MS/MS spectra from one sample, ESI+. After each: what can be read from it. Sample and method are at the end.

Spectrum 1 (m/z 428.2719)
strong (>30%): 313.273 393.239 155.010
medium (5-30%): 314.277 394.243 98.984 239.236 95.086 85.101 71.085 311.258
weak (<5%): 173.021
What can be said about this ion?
Best ion formula, uncertain: C19H43NO7P+. This ion alone may not settle the call. Eluted at 230 s. Collision energy 20.

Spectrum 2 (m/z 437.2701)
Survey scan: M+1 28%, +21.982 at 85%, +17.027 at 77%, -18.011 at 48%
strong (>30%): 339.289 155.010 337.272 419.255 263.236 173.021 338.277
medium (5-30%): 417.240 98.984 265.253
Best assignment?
C21H42O7P+; most likely C21H41O7P as [M+H]+. No structure assigned. Estimated probability 0.85. Eluted at 232 s. Collision energy 20.
Fragment ions: m/z 419.255 C21H40O6P+ (H2O lost); m/z 339.289 C21H39O3+ (H3PO4 lost); m/z 337.272 C21H37O3+ (H5O4P lost); m/z 265.253 C18H33O+; m/z 263.236 C18H31O+; m/z 173.021 C3H10O6P+; m/z 155.010 C3H8O5P+; m/z 98.984 H4O4P+

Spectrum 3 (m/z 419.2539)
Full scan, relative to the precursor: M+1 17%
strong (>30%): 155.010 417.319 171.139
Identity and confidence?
Best ion formula, uncertain: C21H40O6P+. This ion alone may not settle the call. Estimated probability 0.74. Eluted at 239 s. Collision energy 20.
Fragment ions: m/z 171.139 C10H19O2+; m/z 155.010 C3H8O5P+

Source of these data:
Species: Homo sapiens
Acquired on: Bruker Impact II QqTOF
Clinical group: compensated NAFLD-related cirrhosis
Method: HILIC; SeQuant ZIC-pHILIC Column; Bruker Impact II QqTOF
Material: serum
This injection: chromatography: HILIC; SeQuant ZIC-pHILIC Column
Dataset: Cirrhosis-related metabolomics study
Repository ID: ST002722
